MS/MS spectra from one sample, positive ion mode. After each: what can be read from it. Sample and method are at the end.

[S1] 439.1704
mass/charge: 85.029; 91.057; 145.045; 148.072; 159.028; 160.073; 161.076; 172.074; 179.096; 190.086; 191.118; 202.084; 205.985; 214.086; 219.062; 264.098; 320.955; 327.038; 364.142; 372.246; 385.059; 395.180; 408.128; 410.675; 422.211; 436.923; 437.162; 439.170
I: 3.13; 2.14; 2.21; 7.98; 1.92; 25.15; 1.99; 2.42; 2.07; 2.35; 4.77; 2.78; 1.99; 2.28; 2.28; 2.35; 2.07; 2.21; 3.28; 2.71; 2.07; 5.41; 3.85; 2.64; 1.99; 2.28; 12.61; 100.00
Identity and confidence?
C20H27N2O9+; most likely C20H26N2O9 as [M+H]+. No structure assigned. This scan alone may not settle the call. Retention time: 1.3 min.
Chance of each structure for C20H26N2O9 [M+H]+: 0.16 CNCCc1c[nH]c2ccc(OC3OC(COC(=O)CC(=O)O)C(O)C(O)C3O)cc12 (in silico); 0.84 not listed
Peaks: 85.029: C4H5O2+; 159.028: C6H7O5+; 172.074: C11H10NO+; 190.086: C11H12NO2+; 191.118: C11H15N2O+; 202.084: C12H12NO2+; 214.086: C13H12NO2+; 395.180: C19H27N2O7+; 408.128: C19H22NO9+

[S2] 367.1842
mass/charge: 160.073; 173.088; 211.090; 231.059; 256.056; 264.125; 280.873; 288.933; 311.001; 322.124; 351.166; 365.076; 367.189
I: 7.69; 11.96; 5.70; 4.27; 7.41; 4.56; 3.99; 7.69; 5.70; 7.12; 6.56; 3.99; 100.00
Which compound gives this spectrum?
Composition C18H27N2O6+; not identified further. This scan alone may not settle the call. Retention time: 0.7 min.

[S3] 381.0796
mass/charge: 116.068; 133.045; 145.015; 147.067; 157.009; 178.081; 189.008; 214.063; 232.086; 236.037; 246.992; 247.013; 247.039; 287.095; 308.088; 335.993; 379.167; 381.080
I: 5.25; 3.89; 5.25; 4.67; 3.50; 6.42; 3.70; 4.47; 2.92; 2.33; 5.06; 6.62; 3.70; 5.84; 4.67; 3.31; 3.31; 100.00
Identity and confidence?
Best ion formula, uncertain: C12H22KO11+. Another ion of the same compound would help confirm this. Retention time: 0.3 min.

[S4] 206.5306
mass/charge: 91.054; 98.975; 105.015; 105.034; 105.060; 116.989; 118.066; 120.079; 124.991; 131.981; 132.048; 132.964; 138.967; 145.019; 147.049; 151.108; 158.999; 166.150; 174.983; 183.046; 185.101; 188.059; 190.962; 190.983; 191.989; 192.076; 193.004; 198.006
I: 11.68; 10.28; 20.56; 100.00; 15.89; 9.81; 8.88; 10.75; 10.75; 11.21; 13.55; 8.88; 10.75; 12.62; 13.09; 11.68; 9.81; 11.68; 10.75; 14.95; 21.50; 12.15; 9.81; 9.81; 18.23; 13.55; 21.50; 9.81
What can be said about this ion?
Unassigned. Retention time: 1.4 min.

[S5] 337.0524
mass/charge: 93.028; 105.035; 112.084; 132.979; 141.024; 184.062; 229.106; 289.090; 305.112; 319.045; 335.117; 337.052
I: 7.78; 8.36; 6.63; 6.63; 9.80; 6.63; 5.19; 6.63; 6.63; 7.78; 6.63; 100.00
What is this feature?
Composition C13H14NaO9+; not identified further. Another ion of the same compound would help confirm this. Retention time: 1.2 min.

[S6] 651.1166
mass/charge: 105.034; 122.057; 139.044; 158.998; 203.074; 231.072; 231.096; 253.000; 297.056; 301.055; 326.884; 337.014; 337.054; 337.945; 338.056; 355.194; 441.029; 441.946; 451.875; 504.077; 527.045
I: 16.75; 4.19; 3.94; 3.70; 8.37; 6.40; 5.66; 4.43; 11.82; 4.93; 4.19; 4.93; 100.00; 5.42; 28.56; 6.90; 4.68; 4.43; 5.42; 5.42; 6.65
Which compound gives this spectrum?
Best ion formula, uncertain: C26H28NaO18+. This scan alone may not settle the call. Retention time: 1.4 min.
Peaks: 105.034: C7H5O+; 231.072: C6H15O9+; 231.096: C12H16NaO3+; 253.000: C3H9O13+; 527.045: C24H15O14+

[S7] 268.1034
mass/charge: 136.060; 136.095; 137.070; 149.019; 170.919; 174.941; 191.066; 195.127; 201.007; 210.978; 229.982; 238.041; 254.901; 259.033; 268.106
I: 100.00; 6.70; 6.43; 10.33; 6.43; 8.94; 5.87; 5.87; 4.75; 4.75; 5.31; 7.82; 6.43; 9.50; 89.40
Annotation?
Tentatively Adenosine, Nc1ncnc2c1ncn2C1OC(CO)C(O)C1O or a related isomer (C10H13N5O4, [M+H]+). This scan alone may not settle the call. Retention time: 0.6 min.
Chance of each structure for C10H13N5O4 [M+H]+: 0.38 Adenosine, Nc1ncnc2c1ncn2C1OC(CO)C(O)C1O; 0.62 not listed
Peaks: 137.070: C7H9N2O+; 268.106: C10H14N5O4+ (precursor)

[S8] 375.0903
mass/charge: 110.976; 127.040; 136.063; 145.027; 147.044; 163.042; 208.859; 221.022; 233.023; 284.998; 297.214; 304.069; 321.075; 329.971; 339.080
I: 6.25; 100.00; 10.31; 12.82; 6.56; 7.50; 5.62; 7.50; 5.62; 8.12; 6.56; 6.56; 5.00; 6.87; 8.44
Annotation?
Best ion formula, uncertain: C15H19O11+. This scan alone may not settle the call. Retention time: 1.1 min.

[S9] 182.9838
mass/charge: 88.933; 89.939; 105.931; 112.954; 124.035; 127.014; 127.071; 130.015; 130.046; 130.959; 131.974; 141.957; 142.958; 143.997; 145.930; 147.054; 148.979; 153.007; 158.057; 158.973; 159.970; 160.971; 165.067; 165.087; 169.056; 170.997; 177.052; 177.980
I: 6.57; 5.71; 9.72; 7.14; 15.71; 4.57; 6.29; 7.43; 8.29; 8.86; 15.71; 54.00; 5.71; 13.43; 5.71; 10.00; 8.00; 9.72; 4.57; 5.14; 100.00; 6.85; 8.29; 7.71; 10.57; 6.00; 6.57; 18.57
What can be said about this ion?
Likely inorganic or metal-containing ion. This scan alone may not settle the call. Retention time: 1.1 min.

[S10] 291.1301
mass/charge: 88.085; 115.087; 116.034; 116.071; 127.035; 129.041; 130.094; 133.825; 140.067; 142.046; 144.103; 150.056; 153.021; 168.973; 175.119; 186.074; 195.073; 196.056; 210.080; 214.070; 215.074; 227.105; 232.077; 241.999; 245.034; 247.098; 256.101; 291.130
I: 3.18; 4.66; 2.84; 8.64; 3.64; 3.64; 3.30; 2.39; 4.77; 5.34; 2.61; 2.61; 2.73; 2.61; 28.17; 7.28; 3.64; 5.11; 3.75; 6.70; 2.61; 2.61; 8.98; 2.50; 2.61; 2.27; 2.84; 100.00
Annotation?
C10H19N4O6+; most likely C10H18N4O6 as [M+H]+. No structure assigned. This scan alone may not settle the call. Retention time: 0.3 min.
Chance of each structure for C10H18N4O6 [M+H]+: 0.18 NC(N)=NCCCC(NC(CC(=O)O)C(=O)O)C(=O)O; 0.08 Argininosuccinic acid, N=C(NCCCC(N)C(=O)O)NC(CC(=O)O)C(=O)O; 0.04 N2-(3-Carboxy-2-hydroxy-1-oxopropyl)arginine, N=C(N)NCCCC(NC(=O)C(O)CC(=O)O)C(=O)O; 0.03 N=C(N)NCCCC(NC(=O)CC(O)C(=O)O)C(=O)O; 0.67 not listed
Peaks: 115.087: C5H11N2O+; 116.034: C4H6NO3+; 116.071: C5H10NO2+; 150.056: C8H8NO2+; 175.119: C6H15N4O2+; 196.056: C4H10N3O6+; 214.070: C9H12NO5+; 291.130: C10H19N4O6+ (precursor)

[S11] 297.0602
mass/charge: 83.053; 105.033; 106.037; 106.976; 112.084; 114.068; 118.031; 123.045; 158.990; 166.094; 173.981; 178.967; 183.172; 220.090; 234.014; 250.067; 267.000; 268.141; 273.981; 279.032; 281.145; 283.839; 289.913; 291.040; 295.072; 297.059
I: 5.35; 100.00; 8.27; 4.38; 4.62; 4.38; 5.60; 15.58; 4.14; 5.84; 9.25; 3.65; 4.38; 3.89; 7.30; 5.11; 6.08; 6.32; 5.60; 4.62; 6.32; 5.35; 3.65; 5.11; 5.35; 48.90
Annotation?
C13H13O8+; most likely C13H12O8 as [M+H]+. No structure assigned. This scan alone may not settle the call. Retention time: 1.2 min.
Chance of each structure for C13H12O8 [M+H]+: 0.08 2-(2-benzoyloxy-2-oxoethyl)-2-hydroxybutanedioic acid, O=C(O)CC(O)(CC(=O)OC(=O)c1ccccc1)C(=O)O; 0.05 2-benzoyloxypropane-1,2,3-tricarboxylic acid, O=C(O)CC(CC(=O)O)(OC(=O)c1ccccc1)C(=O)O; 0.87 not listed
Peaks: 105.033: C7H5O+; 123.045: C7H7O2+; 297.059: C13H13O8+ (precursor)

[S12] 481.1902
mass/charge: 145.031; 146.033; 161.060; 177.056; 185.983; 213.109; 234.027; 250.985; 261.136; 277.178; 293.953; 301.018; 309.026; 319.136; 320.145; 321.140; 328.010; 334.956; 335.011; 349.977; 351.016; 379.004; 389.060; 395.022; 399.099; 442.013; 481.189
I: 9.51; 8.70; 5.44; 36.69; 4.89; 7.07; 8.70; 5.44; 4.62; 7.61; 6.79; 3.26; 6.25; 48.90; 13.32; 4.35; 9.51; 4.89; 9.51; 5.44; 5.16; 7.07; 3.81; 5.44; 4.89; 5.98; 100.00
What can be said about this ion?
Best ion formula, uncertain: C18H34NaO13+. Another ion of the same compound would help confirm this. Retention time: 1.4 min.

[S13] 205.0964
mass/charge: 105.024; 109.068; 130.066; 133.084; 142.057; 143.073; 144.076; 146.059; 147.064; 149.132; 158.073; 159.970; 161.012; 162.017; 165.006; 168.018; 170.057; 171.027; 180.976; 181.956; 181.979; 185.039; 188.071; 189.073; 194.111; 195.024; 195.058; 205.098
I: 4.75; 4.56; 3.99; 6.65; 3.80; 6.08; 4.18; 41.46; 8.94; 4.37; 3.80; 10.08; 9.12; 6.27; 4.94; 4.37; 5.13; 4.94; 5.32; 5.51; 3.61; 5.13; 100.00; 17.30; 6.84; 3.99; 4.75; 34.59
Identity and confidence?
[M+H]+ of C11H12N2O2, probably Tryptophan, NC(Cc1c[nH]c2ccccc12)C(=O)O. Class: Indoles and derivatives. This scan alone may not settle the call. Retention time: 1.3 min.
Chance of each structure for C11H12N2O2 [M+H]+: 0.87 Tryptophan, NC(Cc1c[nH]c2ccccc12)C(=O)O; 0.13 not listed
Peaks: 146.059: C9H8NO+; 188.071: C11H10NO2+; 205.098: C11H13N2O2+ (precursor)

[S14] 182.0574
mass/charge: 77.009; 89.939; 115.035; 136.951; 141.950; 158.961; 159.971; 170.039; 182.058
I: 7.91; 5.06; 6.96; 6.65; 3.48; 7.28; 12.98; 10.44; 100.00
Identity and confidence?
Best ion formula, uncertain: C7H13KNO2+. Another ion of the same compound would help confirm this. Retention time: 0.3 min.

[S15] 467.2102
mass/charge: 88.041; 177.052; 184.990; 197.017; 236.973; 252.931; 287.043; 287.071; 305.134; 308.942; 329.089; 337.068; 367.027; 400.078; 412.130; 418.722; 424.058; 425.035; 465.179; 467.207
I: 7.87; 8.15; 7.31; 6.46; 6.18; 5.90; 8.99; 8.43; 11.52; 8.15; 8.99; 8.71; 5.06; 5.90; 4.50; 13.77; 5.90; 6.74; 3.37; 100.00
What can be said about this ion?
Composition C18H36NaO12+; not identified further. Another ion of the same compound would help confirm this. Retention time: 1.4 min.

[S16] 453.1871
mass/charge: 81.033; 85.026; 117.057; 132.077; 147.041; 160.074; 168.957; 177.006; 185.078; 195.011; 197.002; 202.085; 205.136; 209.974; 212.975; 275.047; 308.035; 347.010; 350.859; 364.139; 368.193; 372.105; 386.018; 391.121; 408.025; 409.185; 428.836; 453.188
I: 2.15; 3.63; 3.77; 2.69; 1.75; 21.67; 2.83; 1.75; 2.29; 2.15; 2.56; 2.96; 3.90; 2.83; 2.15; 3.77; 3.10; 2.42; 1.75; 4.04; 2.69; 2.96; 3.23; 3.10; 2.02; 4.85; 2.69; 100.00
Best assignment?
C21H29N2O9+; most likely C21H28N2O9 as [M+H]+. No structure assigned. This scan alone may not settle the call. Retention time: 1.3 min.
Chance of each structure for C21H28N2O9 [M+H]+: 0.10 CN(C)CCc1c[nH]c2ccc(OC3OC(COC(=O)CC(=O)O)C(O)C(O)C3O)cc12 (in silico); 0.05 CN(C)CCc1c[nH]c2cccc(OC3OC(COC(=O)CC(=O)O)C(O)C(O)C3O)c12 (in silico); 0.85 not listed
Peaks: 81.033: C5H5O+; 147.041: C4H7N2O4+; 160.074: C10H10NO+; 195.011: C5H7O8+; 197.002: C3H5N2O8+; 202.085: C12H12NO2+; 364.139: C18H22NO7+; 372.105: C19H18NO7+; 453.188: C21H29N2O9+ (precursor)

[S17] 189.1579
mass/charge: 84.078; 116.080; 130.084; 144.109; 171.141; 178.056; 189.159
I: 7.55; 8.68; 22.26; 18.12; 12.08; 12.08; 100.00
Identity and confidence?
Composition C9H21N2O2+; not identified further. This scan alone may not settle the call. Retention time: 0.3 min.

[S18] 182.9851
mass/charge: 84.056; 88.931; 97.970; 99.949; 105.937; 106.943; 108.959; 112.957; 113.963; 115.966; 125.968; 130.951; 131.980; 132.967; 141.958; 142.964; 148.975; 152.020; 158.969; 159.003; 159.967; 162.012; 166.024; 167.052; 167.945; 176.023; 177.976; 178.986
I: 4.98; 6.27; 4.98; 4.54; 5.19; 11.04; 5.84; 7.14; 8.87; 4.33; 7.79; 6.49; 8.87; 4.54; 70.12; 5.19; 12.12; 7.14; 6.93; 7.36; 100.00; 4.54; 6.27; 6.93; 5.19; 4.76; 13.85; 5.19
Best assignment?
Likely inorganic or metal-containing ion. Retention time: 0.6 min.

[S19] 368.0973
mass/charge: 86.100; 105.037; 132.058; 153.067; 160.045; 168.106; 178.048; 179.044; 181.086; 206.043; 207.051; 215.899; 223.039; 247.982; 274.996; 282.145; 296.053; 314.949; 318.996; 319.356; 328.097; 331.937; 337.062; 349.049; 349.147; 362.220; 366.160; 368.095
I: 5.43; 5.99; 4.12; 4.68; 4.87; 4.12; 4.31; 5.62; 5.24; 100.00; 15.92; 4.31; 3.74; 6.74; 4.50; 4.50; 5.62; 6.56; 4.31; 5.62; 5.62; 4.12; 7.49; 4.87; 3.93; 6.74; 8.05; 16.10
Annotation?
Best ion formula, uncertain: C16H18NO9+. This scan alone may not settle the call. Retention time: 1.2 min.
Peaks: 178.048: C9H8NO3+; 181.086: C10H13O3+; 206.043: C10H8NO4+; 296.053: C16H10NO5+; 368.095: C16H18NO9+ (precursor)

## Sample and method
Sample origin: Citrus sinensis
Mass spectrometer: maXis 4G
Material: leaf
Extract: ethanol (100%)
Data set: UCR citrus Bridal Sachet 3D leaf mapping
